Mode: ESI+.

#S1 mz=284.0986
- 201.056 | 21
- 153.040 | 15 [C5H5N4O2+]
- 152.057 | 100 [C5H6N5O+]
- 135.033 | 7
- 134.055 | 5 [C3H8N3O3+]
- 121.065 | 12
- 110.034 | 5 [C4H4N3O+]
Best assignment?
Tentatively Guanosine, Nc1nc2c(ncn2C2OC(CO)C(O)C2O)c(=O)[nH]1 or a related isomer (C10H13N5O5, [M+H]+). Estimated probability 0.53. Retention time: 0.4 min.
Chance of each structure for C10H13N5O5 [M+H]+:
  Guanosine, Nc1nc2c(ncn2C2OC(CO)C(O)C2O)c(=O)[nH]1 49%
  Crotonoside, Nc1nc(O)nc2c1ncn2C1OC(CO)C(O)C1O 7%
  something else 44%

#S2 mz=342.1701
- 342.170 | 51 [C20H24NO4+ precursor]
- 299.125 | 13
- 298.115 | 19
- 297.112 | 100 [C18H17O4+ (loss of C2H7N)]
- 282.088 | 38 [C17H14O4+•]
- 266.091 | 15
- 265.085 | 90 [C17H13O3+ (loss of C3H11NO)]
- 237.091 | 25 [C16H13O2+]
- 222.066 | 13
- 219.080 | 7
Identity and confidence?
The ion is C20H24NO4+. Estimated probability 1.00. Retention time: 3.3 min.
Chance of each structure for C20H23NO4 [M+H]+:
  Magnoflorine, COc1cc2c3c(c1[O-])-c1c(ccc(OC)c1O)CC3[N+](C)(C)CC2 30%
  something else 70%

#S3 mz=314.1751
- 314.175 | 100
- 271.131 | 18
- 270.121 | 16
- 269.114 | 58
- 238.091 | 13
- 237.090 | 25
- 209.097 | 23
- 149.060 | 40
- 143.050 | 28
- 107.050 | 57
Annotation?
Best ion formula, uncertain: C19H24NO3+. The call may need more than this one scan. Retention time: 3.5 min.

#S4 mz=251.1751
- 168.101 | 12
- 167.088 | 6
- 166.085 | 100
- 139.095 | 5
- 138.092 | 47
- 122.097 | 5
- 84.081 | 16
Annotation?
By mass alone: 138.092 C8H12NO+, 84.081 C5H10N+. Formula: undetermined. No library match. Retention time: 4.1 min.

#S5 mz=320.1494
- 302.138 | 56 [C17H20NO4+ (loss of H2O)]
- 217.049 | 56 [C12H9O4+]
- 215.034 | 65
- 189.054 | 66 [C11H9O3+]
- 187.039 | 55 [C11H7O3+]
- 170.118 | 88 [C9H16NO2+]
- 159.044 | 61 [C10H7O2+]
- 151.039 | 100 [C8H7O3+]
- 135.045 | 58 [C8H7O2+]
- 86.098 | 75
What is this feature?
Tentatively O=C(C=CC(O)C(O)c1ccc2c(c1)OCO2)N1CCCCC1 (C17H21NO5, [M+H]+). Estimated probability 0.56. Retention time: 4.3 min.
Chance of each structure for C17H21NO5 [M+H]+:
  O=C(C=CC(O)C(O)c1ccc2c(c1)OCO2)N1CCCCC1 56%
  O=C(C(O)C(O)C=Cc1ccc2c(c1)OCO2)N1CCCCC1 8%
  something else 36%

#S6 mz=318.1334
- 216.035 | 12
- 215.034 | 100 [C12H7O4+]
- 175.038 | 8
- 159.045 | 27
- 156.104 | 6
- 147.046 | 7
- 142.082 | 6
- 119.048 | 6 [C8H7O+]
- 112.075 | 8 [C6H10NO+]
- 86.096 | 6 [C5H12N+]
Which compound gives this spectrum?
Best ion formula, uncertain: C17H20NO5+. The call may need more than this one scan. Estimated probability 0.81. Retention time: 4.3 min.

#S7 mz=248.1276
- 248.126 | 16 [C14H18NO3+ precursor]
- 178.059 | 8
- 177.054 | 95 [C10H9O3+ (loss of C4H9N)]
- 163.037 | 28
- 149.060 | 19 [C9H9O2+ (loss of C5H9NO)]
- 146.029 | 10
- 145.028 | 100 [C9H5O2+]
- 135.043 | 6 [C8H7O2+]
- 117.034 | 34 [C8H5O+]
- 89.041 | 7
Best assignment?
Best ion formula, uncertain: C14H18NO3+. The call may need more than this one scan. Estimated probability 0.59. Retention time: 4.4 min.

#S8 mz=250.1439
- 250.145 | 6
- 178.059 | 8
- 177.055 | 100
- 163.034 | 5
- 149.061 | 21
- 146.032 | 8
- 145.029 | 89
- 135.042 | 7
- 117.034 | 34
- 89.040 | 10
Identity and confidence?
Candidate ion formulas, none certain: C14H20NO3+ (score 0.30, explains 34%). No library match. Retention time: 4.7 min.

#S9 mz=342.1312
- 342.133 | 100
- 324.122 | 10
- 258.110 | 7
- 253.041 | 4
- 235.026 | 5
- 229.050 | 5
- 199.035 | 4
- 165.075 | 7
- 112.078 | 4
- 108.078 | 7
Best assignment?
Best ion formula, uncertain: C17H21NNaO5+. Retention time: 4.8 min.

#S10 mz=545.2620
- 302.135 | 17 [C15H21NNaO4+]
- 285.129 | 17
- 284.125 | 100 [C15H19NNaO3+]
- 275.143 | 8 [C20H19O+]
- 274.143 | 52 [C16H20NO3+]
- 189.054 | 10 [C11H9O3+]
Identity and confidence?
Tentatively COc1cc(C=CC(=O)N2CCCCC2)ccc1O (C15H19NO3, [2M+Na]+). This ion alone may not settle the call. Estimated probability 0.65. Retention time: 4.8 min.

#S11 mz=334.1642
- 302.138 | 20 [C17H20NO4+ (loss of CH4O)]
- 217.048 | 24 [C12H9O4+]
- 189.054 | 20
- 188.047 | 12 [C11H8O3+•]
- 187.039 | 15 [C11H7O3+]
- 165.054 | 100 [C9H9O3+]
- 149.025 | 11
- 138.091 | 14 [C8H12NO+]
- 135.043 | 15 [C8H7O2+]
- 131.048 | 12
What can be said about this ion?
Tentatively COC(c1ccc2c(c1)OCO2)C(O)C=CC(=O)N1CCCCC1 (C18H23NO5, [M+H]+). Estimated probability 0.56. Retention time: 4.9 min.
Chance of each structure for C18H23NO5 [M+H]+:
  COC(c1ccc2c(c1)OCO2)C(O)C=CC(=O)N1CCCCC1 56%
  something else 44%

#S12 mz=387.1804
- 219.100 | 6
- 182.090 | 12
- 181.086 | 100 [C10H13O3+]
- 167.070 | 22 [C9H11O3+]
- 166.062 | 5
- 151.076 | 7 [C9H11O2+]
- 148.053 | 6
- 137.059 | 25 [C8H9O2+]
- 135.043 | 7
Best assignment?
Ion C22H27O6+, likely [M+H]+ of C22H26O6; structure open. Estimated probability 0.78. Retention time: 4.9 min.

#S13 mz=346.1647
- 328.153 | 8 [C19H22NO4+ (loss of H2O)]
- 241.048 | 10
- 215.069 | 11
- 213.055 | 11 [C13H9O3+]
- 201.054 | 30 [C12H9O3+]
- 185.062 | 8
- 164.107 | 38 [C10H14NO+]
- 149.023 | 100 [C8H5O3+]
- 135.044 | 18 [C8H7O2+]
- 112.076 | 18 [C6H10NO+]
Best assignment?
Best ion formula, uncertain: C19H24NO5+. Likely class: Benzodioxoles. Estimated probability 0.76. Retention time: 5.0 min.
Chance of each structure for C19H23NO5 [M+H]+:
  O=C(C=CC=CC(O)C(O)c1ccc2c(c1)OCO2)N1CCCCC1 (in silico) 12%
  O=C(C=CC(O)C(O)C=Cc1ccc2c(c1)OCO2)N1CCCCC1 (in silico) 6%
  something else 82%

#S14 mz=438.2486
- 385.199 | 10 [C23H29O5+ (loss of 2 H2O + NH3)]
- 370.178 | 18 [C22H26O5+•]
- 217.121 | 7
- 203.107 | 7 [C13H15O2+]
- 182.089 | 8
- 181.085 | 67 [C10H13O3+]
- 177.090 | 6 [C11H13O2+]
- 166.063 | 6
- 152.078 | 10
- 151.076 | 100 [C9H11O2+]
Which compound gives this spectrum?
Tentatively COc1ccc(CC(CO)C(CO)Cc2cc(OC)c(OC)c(OC)c2)cc1OC (C23H32O7, [M+NH4]+). Estimated probability 0.67. Retention time: 5.0 min.
Chance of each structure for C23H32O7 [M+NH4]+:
  COc1ccc(CC(CO)C(CO)Cc2cc(OC)c(OC)c(OC)c2)cc1OC 67%
  something else 33%

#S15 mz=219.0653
- 201.053 | 17
- 171.045 | 14 [C11H7O2+ (loss of CH4O2)]
- 159.042 | 7
- 143.050 | 34 [C10H7O+ (loss of C2H4O3)]
- 136.047 | 6
- 135.044 | 100 [C8H7O2+ (loss of C4H4O2)]
- 117.071 | 8 [C9H9+]
- 116.059 | 8
- 115.055 | 76 [C9H7+]
- 105.034 | 6 [C7H5O+]
Identity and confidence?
Tentatively Piperic Acid, O=C(O)C=CC=Cc1ccc2c(c1)OCO2 (C12H10O4, [M+H]+). Estimated probability 0.52. Retention time: 5.1 min.
Chance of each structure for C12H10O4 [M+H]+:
  Piperic Acid, O=C(O)C=CC=Cc1ccc2c(c1)OCO2 52%
  4-(1,3-benzodioxol-5-ylmethylidene)oxolan-2-one, O=C1CC(=Cc2ccc3c(c2)OCO3)CO1 6%
  O=C(O)C=C1CCc2cc3c(cc21)OCO3 6%
  something else 36%

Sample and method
Source given for the study: food metagenome
Mass spectrometer: maXis
Study design: Global FoodOmics survey of fruit and vegetable metabolomes from many different foods, extracted with ethanol and profiled by untargeted LC-MS/MS. Each food item is a separate sample, with blanks and a standard mix as controls.
Sample: extract: ethanol; method: dilution 5x
Data set: GFOP - Food - Plate16 fruit/veg
Tags: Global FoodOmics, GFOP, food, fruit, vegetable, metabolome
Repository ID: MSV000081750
